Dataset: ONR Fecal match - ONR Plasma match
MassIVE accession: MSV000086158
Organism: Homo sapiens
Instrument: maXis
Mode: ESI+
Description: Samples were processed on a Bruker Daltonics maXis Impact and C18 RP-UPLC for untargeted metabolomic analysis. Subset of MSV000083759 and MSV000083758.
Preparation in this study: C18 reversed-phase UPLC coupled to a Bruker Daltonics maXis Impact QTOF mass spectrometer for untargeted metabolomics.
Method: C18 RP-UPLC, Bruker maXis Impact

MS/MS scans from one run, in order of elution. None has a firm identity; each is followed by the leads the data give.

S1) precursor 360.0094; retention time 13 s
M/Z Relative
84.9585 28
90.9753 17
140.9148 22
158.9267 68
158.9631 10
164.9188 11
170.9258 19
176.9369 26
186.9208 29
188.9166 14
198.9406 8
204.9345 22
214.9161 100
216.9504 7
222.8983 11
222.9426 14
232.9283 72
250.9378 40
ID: Likely inorganic or metal-containing ion.

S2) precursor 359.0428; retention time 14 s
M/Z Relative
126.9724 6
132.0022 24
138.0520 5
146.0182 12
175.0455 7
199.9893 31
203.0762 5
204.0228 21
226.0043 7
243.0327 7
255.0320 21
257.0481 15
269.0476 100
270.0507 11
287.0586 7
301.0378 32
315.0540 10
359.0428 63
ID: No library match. Tentative formulas, best first: C15H11N4O5S+ (score 0.19, explains 97%).

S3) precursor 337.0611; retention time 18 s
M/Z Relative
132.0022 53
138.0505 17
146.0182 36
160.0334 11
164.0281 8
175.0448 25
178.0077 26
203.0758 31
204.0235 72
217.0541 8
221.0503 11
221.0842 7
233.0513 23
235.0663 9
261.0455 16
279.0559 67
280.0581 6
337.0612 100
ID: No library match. Tentative formulas, best first: C9H13N4O10+ (score 0.10, explains 97%).

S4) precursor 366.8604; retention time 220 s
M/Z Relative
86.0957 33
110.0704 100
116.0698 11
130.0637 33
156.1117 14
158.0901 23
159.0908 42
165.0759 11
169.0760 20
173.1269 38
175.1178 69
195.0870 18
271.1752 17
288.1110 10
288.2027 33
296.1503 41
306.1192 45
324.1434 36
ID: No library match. No confident formula. Low-mass fragments fit 116.0698 C5H10NO2+, 86.0957 C5H12N+.

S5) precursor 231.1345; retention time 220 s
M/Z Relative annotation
79.0527 5 C6H7+
95.0471 5
103.0545 6
105.0477 3
105.0689 100
106.0734 15
127.0711 11
139.0722 18
231.1320 11 C11H15N6+ (precursor)
ID: Likely formula C11H14N6 ([M+H]+, ion C11H15N6+). Class: Benzene and substituted derivatives.
Possible structures for C11H14N6 [M+H]+ (probability): 2-N-[(2-methylphenyl)methyl]-1,3,5-triazine-2,4,6-triamine, Cc1ccccc1CNc1nc(N)nc(N)n1: 50% | 2-N-[(4-methylphenyl)methyl]-1,3,5-triazine-2,4,6-triamine, Cc1ccc(CNc2nc(N)nc(N)n2)cc1: 4% | not listed: 46%

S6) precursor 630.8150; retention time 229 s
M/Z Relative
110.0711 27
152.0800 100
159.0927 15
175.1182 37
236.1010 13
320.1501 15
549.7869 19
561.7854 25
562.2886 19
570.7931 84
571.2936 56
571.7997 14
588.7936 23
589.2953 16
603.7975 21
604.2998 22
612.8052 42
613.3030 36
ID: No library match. No confident formula. Mass differences fit H2O to 612.8052, HCN to 603.7975, C2H4O2 to 570.7931.

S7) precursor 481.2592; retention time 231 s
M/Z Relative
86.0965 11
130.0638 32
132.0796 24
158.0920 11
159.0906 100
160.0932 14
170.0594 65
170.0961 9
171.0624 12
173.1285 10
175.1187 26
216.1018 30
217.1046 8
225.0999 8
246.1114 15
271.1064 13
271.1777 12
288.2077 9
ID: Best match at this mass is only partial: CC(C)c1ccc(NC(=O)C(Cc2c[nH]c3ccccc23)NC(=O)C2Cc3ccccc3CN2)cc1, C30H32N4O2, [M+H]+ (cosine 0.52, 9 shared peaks). No confident formula. Low-mass fragments fit 86.0965 C5H12N+.

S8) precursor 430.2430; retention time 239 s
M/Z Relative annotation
81.0687 2
84.0797 3
99.0438 6 C5H7O2+
102.0907 4 C5H12NO+
115.0381 12 C5H7O3+
123.1158 17 C9H15+
124.1182 3
128.1046 2
159.0639 37 C7H11O4+
160.0672 4
176.0900 4 C7H14NO4+
216.1217 100 C10H18NO4+
217.1255 12
218.1276 2
242.1386 4 C12H20NO4+
298.1956 2
430.2429 10 C21H36NO8+ (precursor)
ID: Likely COC(=O)CCC(=O)OCCN1C(C)(C)CC(OC(=O)CCC(=O)OC)CC1(C)C (C21H35NO8, [M+H]+).
Possible structures for C21H35NO8 [M+H]+ (probability): COC(=O)CCC(=O)OCCN1C(C)(C)CC(OC(=O)CCC(=O)OC)CC1(C)C: 78% | not listed: 22%

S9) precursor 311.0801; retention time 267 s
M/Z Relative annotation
92.0487 18 C6H6N+
93.0538 2
108.0434 42 C6H6NO+
109.0465 2
127.0490 4 C5H7N2O2+
141.0514 4
154.0600 10 C6H8N3O2+
155.0676 7
156.0102 39 C6H6NO2S+
156.0756 100 C6H10N3O2+
157.0128 2
157.0782 6
173.0573 9
218.0216 10 C6H8N3O4S+ (C6H7N lost)
230.0785 5
245.1024 11 C12H13N4O2+ (H2O2S lost)
246.1050 2
311.0804 16 C12H15N4O4S+ (precursor)
ID: Likely Sulfadimethoxine, COc1cc(NS(=O)(=O)c2ccc(N)cc2)nc(OC)n1 (C12H14N4O4S, [M+H]+). Class: Benzene and substituted derivatives.
Possible structures for C12H14N4O4S [M+H]+ (probability): Sulfadimethoxine, COc1cc(NS(=O)(=O)c2ccc(N)cc2)nc(OC)n1: 79% | sulphamoprine, COc1cc(OC)nc(NS(=O)(=O)c2ccc(N)cc2)n1: 9% | Sulfadoxine, COc1ncnc(NS(=O)(=O)c2ccc(N)cc2)c1OC: 5% | not listed: 7%

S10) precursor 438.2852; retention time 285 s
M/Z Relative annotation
274.2169 66 C18H28NO+
275.2207 17
292.2247 19 C18H30NO2+
418.2615 8
436.2756 4
438.2841 100 C24H40NO6+ (precursor)
ID: Tentative composition C24H40NO6+.

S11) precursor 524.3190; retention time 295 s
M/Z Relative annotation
129.0542 7 C6H9O3+
345.2019 15 C21H29O4+
346.2098 6
360.2534 48 C22H34NO3+
361.2597 9
521.3301 6
524.3223 100 C28H46NO8+ (precursor)
ID: Likely formula C28H45NO8 ([M+H]+, ion C28H46NO8+). A better scan would help confirm this.

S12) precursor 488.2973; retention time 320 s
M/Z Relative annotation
314.1738 4
413.2668 5
470.2868 11 C26H41NNaO5+ (H2O lost)
471.2912 6
488.2984 100 C26H43NNaO6+ (precursor)
ID: Likely formula C26H43NO6 ([M+Na]+, ion C26H43NNaO6+). Class: Steroids and steroid derivatives.
Possible structures for C26H43NO6 [M+Na]+ (probability): CC(CCC(=O)NCC(=O)O)C1CCC2C3(O)CCC4CC(O)CCC4(C)C3CC(O)C12C: 19% | not listed: 81%

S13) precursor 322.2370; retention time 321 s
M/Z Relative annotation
122.0593 4 C7H8NO+
123.0672 3
136.0740 5 C8H10NO+
137.0798 2
149.0822 1
150.0877 1
178.1206 2
179.1290 10
180.1354 2
192.1356 3 C12H18NO+
206.1501 1
262.2157 10 C17H28NO+ (C2H4O2 lost)
263.2150 1
272.1997 1
290.2111 53 C18H28NO2+ (CH4O lost)
291.2130 11
292.2170 1
322.2372 100 C19H32NO3+ (precursor)
ID: Tentatively methyl 12-(5-hydroxy-6-methyl-2-pyridinyl)dodecanoate, COC(=O)CCCCCCCCCCCc1ccc(O)c(C)n1 or a related isomer (C19H31NO3, [M+H]+).
Possible structures for C19H31NO3 [M+H]+ (probability): methyl 12-(5-hydroxy-6-methyl-2-pyridinyl)dodecanoate, COC(=O)CCCCCCCCCCCc1ccc(O)c(C)n1: 27% | not listed: 73%

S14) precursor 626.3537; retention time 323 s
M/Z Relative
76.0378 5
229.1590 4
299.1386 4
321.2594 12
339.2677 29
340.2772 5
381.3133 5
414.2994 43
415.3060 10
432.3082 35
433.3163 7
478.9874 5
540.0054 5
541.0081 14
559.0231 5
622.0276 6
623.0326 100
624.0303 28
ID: Likely formula C32H51NO11 ([M+H]+, ion C32H52NO11+). Some main peaks are unassigned, so the spectrum may be mixed.

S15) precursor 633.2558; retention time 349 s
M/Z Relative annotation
190.0855 8 C11H12NO2+
205.0957 9 C11H13N2O2+
255.1131 12
271.0997 4
286.1300 5 C19H16N3+
299.1384 100
300.1426 23
301.1176 12
315.1327 3
326.1247 4
327.1326 9
328.1368 5 C15H22NO7+
399.1544 4
427.1510 14
428.1561 4
429.1677 19 C27H25O5+
430.1658 4
633.2533 54 C33H37N4O9+ (precursor)
ID: Tentative composition C33H37N4O9+.

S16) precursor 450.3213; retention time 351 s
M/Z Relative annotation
119.0838 9 C9H11+
135.1152 9 C10H15+
147.1129 11
149.1311 12 C11H17+
158.0793 18 C7H12NO3+
161.1301 18 C12H17+
163.1115 13 C11H15O+
175.1460 16 C13H19+
189.1617 13 C14H21+
201.1622 31 C15H21+
215.1786 18 C16H23+
254.2021 12
321.2565 39 C24H33+
322.2584 9
339.2668 52 C24H35O+
340.2703 15
414.3002 100 C26H40NO3+ (2 H2O lost)
415.3028 31
ID: Likely Glycoursodeoxycholic acid, CC(CCC(=O)NCC(=O)O)C1CCC2C3C(O)CC4CC(O)CCC4(C)C3CCC12C (C26H43NO5, [M+H]+). Class: Steroids and steroid derivatives.
Possible structures for C26H43NO5 [M+H]+ (probability): Glycoursodeoxycholic acid, CC(CCC(=O)NCC(=O)O)C1CCC2C3C(O)CC4CC(O)CCC4(C)C3CCC12C: 83% | glycodeoxycholic acid, CC(CCC(=O)NCC(=O)O)C1CCC2C3CCC4CC(O)CCC4(C)C3CC(O)C12C: 3% | not listed: 14%

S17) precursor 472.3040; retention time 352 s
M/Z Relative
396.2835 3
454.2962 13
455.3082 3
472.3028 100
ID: Ion formula C26H43NNaO5+; adduct and structure open. A better scan would help confirm this.

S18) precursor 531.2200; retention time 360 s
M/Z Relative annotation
80.9470 2
199.0201 4
309.1817 34
310.1830 8
311.1850 3
327.1947 3
355.1874 100
356.1922 24
357.1918 2
373.2024 2
485.2136 9 C25H34NaO8+ (CH2O2 lost)
486.2115 5
529.2958 2
531.2210 97 C26H36NaO10+ (precursor)
ID: Likely formula C26H36O10 ([M+Na]+, ion C26H36NaO10+).

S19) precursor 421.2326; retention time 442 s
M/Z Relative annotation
109.1003 3 C8H13+
111.0424 3
120.9653 4
129.0534 3 C6H9O3+
146.9809 43 C2H5NaO4P+
203.0452 10
221.0538 29
321.1432 56 C12H27NaO6P+
322.1437 9
419.1821 65
421.2328 100 C18H39NaO7P+ (precursor)
ID: Likely formula C18H39O7P ([M+Na]+, ion C18H39NaO7P+). Class: Organic phosphoric acids and derivatives.
Possible structures for C18H39O7P [M+Na]+ (probability): Tri(butoxyethyl)phosphate, CCCCOCCOP(=O)(OCCOCCCC)OCCOCCCC: 16% | not listed: 84%

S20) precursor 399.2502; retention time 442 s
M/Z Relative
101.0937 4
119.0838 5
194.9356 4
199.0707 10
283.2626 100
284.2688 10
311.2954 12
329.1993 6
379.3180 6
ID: Tentative composition C18H40O7P+. Some main peaks are unassigned, so the spectrum may be mixed.

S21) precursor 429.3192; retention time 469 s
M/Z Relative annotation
309.2695 3
311.2902 13 C20H39O2+
312.2972 4
429.3180 100 C24H45O6+ (precursor)
ID: Tentative composition C24H45O6+.
Possible structures for C24H44O6 [M+H]+ (probability): 4-(2-octadecanoyloxyethoxy)-4-oxobutanoic acid, CCCCCCCCCCCCCCCCCC(=O)OCCOC(=O)CCC(=O)O: 48% | not listed: 52%

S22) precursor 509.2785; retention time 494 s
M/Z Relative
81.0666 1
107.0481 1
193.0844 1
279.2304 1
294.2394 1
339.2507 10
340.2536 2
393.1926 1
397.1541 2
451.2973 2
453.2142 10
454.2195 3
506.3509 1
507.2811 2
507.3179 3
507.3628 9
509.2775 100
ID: Tentative composition C29H43NaO4P+. Another ion of the same compound would help confirm this.

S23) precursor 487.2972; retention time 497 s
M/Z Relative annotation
82.9443 1
263.0465 31
264.0509 4
265.0470 1
281.0542 2
319.1087 71 C17H20O4P+
320.1126 13
337.1239 2
375.1716 100 C21H28O4P+
376.1745 24
377.1758 4
393.1816 1
431.2347 11 C25H36O4P+ (C4H8 lost)
432.2439 2
451.2999 2
452.3116 1
485.2658 2
485.3188 3
ID: Tentatively CC(C)(C)c1cc2c(c(C(C)(C)C)c1)OP(=O)(O)Oc1c(cc(C(C)(C)C)cc1C(C)(C)C)C2 (C29H43O4P, [M+H]+). Class: Organic phosphoric acids and derivatives.
Possible structures for C29H43O4P [M+H]+ (probability): CC(C)(C)c1cc2c(c(C(C)(C)C)c1)OP(=O)(O)Oc1c(cc(C(C)(C)C)cc1C(C)(C)C)C2: 58% | not listed: 42%

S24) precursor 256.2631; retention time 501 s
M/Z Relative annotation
80.9468 4
88.0756 17 C4H10NO+
102.0894 9 C5H12NO+
111.1149 4 C8H15+
116.1057 4 C6H14NO+
130.1220 6 C7H16NO+
144.1356 4 C8H18NO+
256.2627 100 C16H34NO+ (precursor)
ID: [M+H]+ of C16H33NO; probably Palmitamide, CCCCCCCCCCCCCCCC(N)=O or a near isomer. Class: Fatty Acyls.
Possible structures for C16H33NO [M+H]+ (probability): Palmitamide, CCCCCCCCCCCCCCCC(N)=O: 74% | not listed: 26%

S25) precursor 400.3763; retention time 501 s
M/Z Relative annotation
283.2616 5 C18H35O2+
311.2938 100 C20H39O2+ (C4H11NO lost)
312.2973 31
313.3041 4
343.2233 6
400.3725 9 C24H50NO3+ (precursor)
ID: Tentative composition C24H50NO3+.
Possible structures for C24H50NO3 [M]+ (probability): 2-hydroxyethyl-dimethyl-(2-octadecanoyloxyethyl)azanium, CCCCCCCCCCCCCCCCCC(=O)OCC[N+](C)(C)CCO: 45% | not listed: 55%
